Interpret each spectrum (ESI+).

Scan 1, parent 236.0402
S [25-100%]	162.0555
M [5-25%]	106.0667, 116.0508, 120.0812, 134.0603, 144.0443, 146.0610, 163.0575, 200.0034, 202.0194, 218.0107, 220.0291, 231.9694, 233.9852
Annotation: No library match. No confident formula. Low-mass fragments fit 116.0508 C8H6N+, 106.0667 C7H8N+. Retention time: 2.3 min.

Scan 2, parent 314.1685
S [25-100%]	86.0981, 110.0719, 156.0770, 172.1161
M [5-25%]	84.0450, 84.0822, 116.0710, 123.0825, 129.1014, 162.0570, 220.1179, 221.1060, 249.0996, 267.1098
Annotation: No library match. No confident formula. Low-mass fragments fit 116.0710 C5H10NO2+, 84.0822 C5H10N+, 84.0450 C4H6NO+. Retention time: 2.4 min.

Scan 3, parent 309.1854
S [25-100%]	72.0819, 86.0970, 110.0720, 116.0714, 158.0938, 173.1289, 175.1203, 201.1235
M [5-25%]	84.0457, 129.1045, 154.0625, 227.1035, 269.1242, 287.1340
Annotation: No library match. Candidate ion formulas, none certain: C13H29N2O4S+, score 0.21. Low-mass fragments fit 116.0714 C5H10NO2+, 86.0970 C5H12N+, 84.0457 C4H6NO+, 72.0819 C4H10N+. Commonly read as 86.0970 (leucine or isoleucine immonium), 84.0457 (glutamate or glutamine fragment), though other structures fit. Retention time: 2.4 min.

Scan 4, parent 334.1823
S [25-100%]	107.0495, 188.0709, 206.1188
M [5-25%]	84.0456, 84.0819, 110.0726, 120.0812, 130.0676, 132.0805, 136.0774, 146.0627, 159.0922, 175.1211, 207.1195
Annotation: C14H28N3O4S+; most likely C14H27N3O4S as [M+H]+. No structure assigned. A better scan would help confirm this. (p = 0.72). Retention time: 2.5 min.
Peaks:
  84.0456 = C4H6NO+
  84.0819 = C5H10N+
  107.0495 = C7H7O+
  110.0726 = C5H8N3+
  120.0812 = C8H10N+
  132.0805 = C9H10N+
  136.0774 = C8H10NO+
  159.0922 = C10H11N2+
  206.1188 = C12H16NO2+
Ranked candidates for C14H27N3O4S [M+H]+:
  Ala-Ile-Met, CCC(C)C(NC(=O)C(C)N)C(=O)NC(CCSC)C(=O)O (0.23)
  Ala-Leu-Met, CSCCC(NC(=O)C(CC(C)C)NC(=O)C(C)N)C(=O)O (0.06)
  something else (0.71)

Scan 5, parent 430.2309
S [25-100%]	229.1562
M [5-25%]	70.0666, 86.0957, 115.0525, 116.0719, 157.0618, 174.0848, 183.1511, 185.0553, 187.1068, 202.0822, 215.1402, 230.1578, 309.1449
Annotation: C18H32N5O7+; most likely C18H31N5O7 as [M+H]+. No structure assigned. (p = 0.78). Retention time: 2.5 min.
Peaks:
  70.0666 = C4H8N+
  86.0957 = C5H12N+
  116.0719 = C5H10NO2+
  157.0618 = C6H9N2O3+
  183.1511 = C10H19N2O+
  202.0822 = C7H12N3O4+
  215.1402 = C10H19N2O3+
  229.1562 = C11H21N2O3+
  309.1449 = C15H21N2O5+

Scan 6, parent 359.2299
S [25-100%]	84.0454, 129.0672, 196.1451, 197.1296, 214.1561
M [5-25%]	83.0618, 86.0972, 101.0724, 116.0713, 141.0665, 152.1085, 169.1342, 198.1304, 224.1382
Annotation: [M+H]+ of C16H30N4O5; a weak lead is Gln-Leu-Val, CC(C)CC(NC(=O)C(N)CCC(N)=O)C(=O)NC(C(=O)O)C(C)C or something close to it. (p = 0.51). Retention time: 2.5 min.
Peaks:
  83.0618 = C4H7N2+
  84.0454 = C4H6NO+
  86.0972 = C5H12N+
  101.0724 = C4H9N2O+
  116.0713 = C5H10NO2+
  129.0672 = C5H9N2O2+
  141.0665 = C6H9N2O2+
  152.1085 = C9H14NO+
  169.1342 = C9H17N2O+
  196.1451 = C10H18N3O+
  197.1296 = C10H17N2O2+
  214.1561 = C10H20N3O2+
Ranked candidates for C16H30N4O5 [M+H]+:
  Gln-Leu-Val, CC(C)CC(NC(=O)C(N)CCC(N)=O)C(=O)NC(C(=O)O)C(C)C (0.15)
  Gln-Ile-Val, CCC(C)C(NC(=O)C(N)CCC(N)=O)C(=O)NC(C(=O)O)C(C)C (0.04)
  something else (0.81)

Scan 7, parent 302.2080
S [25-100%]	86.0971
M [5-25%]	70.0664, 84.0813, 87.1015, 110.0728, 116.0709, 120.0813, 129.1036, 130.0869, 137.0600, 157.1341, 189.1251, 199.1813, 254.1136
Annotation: Best ion formula, uncertain: C14H28N3O4+. (p = 0.52). Retention time: 2.5 min.
Peaks:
  70.0664 = C4H8N+
  84.0813 = C5H10N+
  86.0971 = C5H12N+
  110.0728 = C5H8N3+
  116.0709 = C5H10NO2+
  120.0813 = C8H10N+
  129.1036 = C6H13N2O+
  130.0869 = C6H12NO2+
  137.0600 = C8H9O2+
  157.1341 = C8H17N2O+
  189.1251 = C8H17N2O3+
  199.1813 = C11H23N2O+
Ranked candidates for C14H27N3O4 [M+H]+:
  Ile-Gly-Ile, CCC(C)C(N)C(=O)NCC(=O)NC(C(=O)O)C(C)CC (0.06)
  CCC(C)C(NC(C)=O)C(=O)NC(CCCCN)C(=O)O (in silico) (0.04)
  Ile-Ile-Gly, CCC(C)C(N)C(=O)NC(C(=O)NCC(=O)O)C(C)CC (0.04)
  Ala-Ile-Val, CCC(C)C(NC(=O)C(C)N)C(=O)NC(C(=O)O)C(C)C (0.03)
  something else (0.83)

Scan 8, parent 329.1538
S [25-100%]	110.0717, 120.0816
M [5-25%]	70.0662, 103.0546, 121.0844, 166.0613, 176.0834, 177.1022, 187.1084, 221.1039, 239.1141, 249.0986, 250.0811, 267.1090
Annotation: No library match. No confident formula. Low-mass fragments fit 120.0816 C8H10N+, 103.0546 C8H7+, 70.0662 C4H8N+. Commonly read as 120.0816 (phenylalanine immonium), though other structures fit. Retention time: 2.5 min.

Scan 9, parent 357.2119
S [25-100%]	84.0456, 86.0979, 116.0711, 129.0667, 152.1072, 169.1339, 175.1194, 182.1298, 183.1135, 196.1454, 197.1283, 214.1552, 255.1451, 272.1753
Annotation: C16H29N4O5+; most likely C16H28N4O5 as [M+H]+. No structure assigned. (p = 0.88). Retention time: 2.6 min.
Peaks:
  84.0456 = C4H6NO+
  86.0979 = C5H12N+
  116.0711 = C5H10NO2+
  129.0667 = C5H9N2O2+
  152.1072 = C9H14NO+
  169.1339 = C9H17N2O+
  175.1194 = C6H15N4O2+
  182.1298 = C9H16N3O+
  183.1135 = C9H15N2O2+
  196.1454 = C10H18N3O+
  197.1283 = C10H17N2O2+
  214.1552 = C10H20N3O2+
  255.1451 = C11H19N4O3+

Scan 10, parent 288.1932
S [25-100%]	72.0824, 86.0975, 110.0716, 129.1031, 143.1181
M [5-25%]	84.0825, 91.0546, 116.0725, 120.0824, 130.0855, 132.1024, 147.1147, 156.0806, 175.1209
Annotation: Best ion formula, uncertain: C13H26N3O4+. (p = 0.54). Retention time: 2.6 min.
Peaks:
  84.0825 = C5H10N+
  86.0975 = C5H12N+
  91.0546 = C7H7+
  110.0716 = C5H8N3+
  116.0725 = C5H10NO2+
  120.0824 = C8H10N+
  129.1031 = C6H13N2O+
  132.1024 = C6H14NO2+
  143.1181 = C7H15N2O+
  147.1147 = C6H15N2O2+
  156.0806 = C11H10N+
Ranked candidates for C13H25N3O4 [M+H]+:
  Gly-Val-Leu, CC(C)CC(NC(=O)C(NC(=O)CN)C(C)C)C(=O)O (0.16)
  Gly-Val-Ile, CCC(C)C(NC(=O)C(NC(=O)CN)C(C)C)C(=O)O (0.10)
  Gly-Ile-Val, CCC(C)C(NC(=O)CN)C(=O)NC(C(=O)O)C(C)C (0.05)
  Gly-Leu-Val, CC(C)CC(NC(=O)CN)C(=O)NC(C(=O)O)C(C)C (0.03)
  something else (0.66)

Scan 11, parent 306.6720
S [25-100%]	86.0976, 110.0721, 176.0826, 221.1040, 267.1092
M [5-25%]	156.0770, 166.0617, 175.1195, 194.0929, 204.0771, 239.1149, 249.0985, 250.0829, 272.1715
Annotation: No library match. No confident formula. Low-mass fragments fit 86.0976 C5H12N+. Commonly read as 86.0976 (leucine or isoleucine immonium), though other structures fit. Retention time: 2.7 min.

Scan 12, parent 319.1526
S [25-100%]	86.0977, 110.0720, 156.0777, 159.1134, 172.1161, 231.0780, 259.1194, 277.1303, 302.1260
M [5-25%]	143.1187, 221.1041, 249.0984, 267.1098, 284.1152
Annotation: Best ion formula, uncertain: C14H19N6O3+. A better scan would help confirm this. (p = 0.75). Retention time: 2.7 min.
Peaks:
  86.0977 = C5H12N+
  110.0720 = C5H8N3+
  143.1187 = C7H15N2O+
  156.0777 = C6H10N3O2+
  159.1134 = C7H15N2O2+
  221.1041 = C10H13N4O2+ (C4H6N2O lost)
  231.0780 = C12H11N2O3+ (C2H8N4 lost)
  249.0984 = C11H13N4O3+ (C3H6N2 lost)
  259.1194 = C13H15N4O2+ (CH4N2O lost)
  277.1303 = C13H17N4O3+ (CH2N2 lost)
  284.1152 = C14H14N5O2+ (H2O + NH3 lost)
  302.1260 = C14H16N5O3+ (NH3 lost)

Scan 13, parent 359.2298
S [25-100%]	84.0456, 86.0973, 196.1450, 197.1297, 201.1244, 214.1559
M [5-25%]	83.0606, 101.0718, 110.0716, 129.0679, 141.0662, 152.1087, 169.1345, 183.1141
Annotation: [M+H]+ of C16H30N4O5; a weak lead is Gln-Leu-Val, CC(C)CC(NC(=O)C(N)CCC(N)=O)C(=O)NC(C(=O)O)C(C)C or something close to it. (p = 0.51). Retention time: 2.7 min.
Peaks:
  83.0606 = C4H7N2+
  84.0456 = C4H6NO+
  86.0973 = C5H12N+
  101.0718 = C4H9N2O+
  110.0716 = C5H8N3+
  141.0662 = C6H9N2O2+
  152.1087 = C9H14NO+
  169.1345 = C9H17N2O+
  183.1141 = C9H15N2O2+
  196.1450 = C10H18N3O+
  197.1297 = C10H17N2O2+
  201.1244 = C9H17N2O3+
  214.1559 = C10H20N3O2+
Ranked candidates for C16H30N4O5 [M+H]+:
  Gln-Leu-Val, CC(C)CC(NC(=O)C(N)CCC(N)=O)C(=O)NC(C(=O)O)C(C)C (0.15)
  Gln-Ile-Val, CCC(C)C(NC(=O)C(N)CCC(N)=O)C(=O)NC(C(=O)O)C(C)C (0.04)
  something else (0.81)

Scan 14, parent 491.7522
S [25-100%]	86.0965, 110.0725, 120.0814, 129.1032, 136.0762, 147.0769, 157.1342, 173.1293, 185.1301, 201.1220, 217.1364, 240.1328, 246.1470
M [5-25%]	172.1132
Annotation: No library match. No confident formula. Low-mass fragments fit 172.1132 C12H14N+, 147.0769 C5H11N2O3+, 120.0814 C8H10N+, 86.0965 C5H12N+. Commonly read as 120.0814 (phenylalanine immonium), 86.0965 (leucine or isoleucine immonium), though other structures fit. Retention time: 2.8 min.

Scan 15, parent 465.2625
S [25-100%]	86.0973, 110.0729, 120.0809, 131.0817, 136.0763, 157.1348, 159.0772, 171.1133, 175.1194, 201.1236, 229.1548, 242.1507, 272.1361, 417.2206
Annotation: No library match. No confident formula. Low-mass fragments fit 131.0817 C5H11N2O2+, 120.0809 C8H10N+, 86.0973 C5H12N+. Commonly read as 120.0809 (phenylalanine immonium), 86.0973 (leucine or isoleucine immonium), though other structures fit. Retention time: 2.9 min.

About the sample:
Species: Mus musculus
Acquired on: maXis
Preparation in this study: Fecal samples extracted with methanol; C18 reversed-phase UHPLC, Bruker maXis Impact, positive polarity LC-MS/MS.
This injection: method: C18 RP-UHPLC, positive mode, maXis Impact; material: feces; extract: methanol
Data set: SEED Mouse Fecal
MassIVE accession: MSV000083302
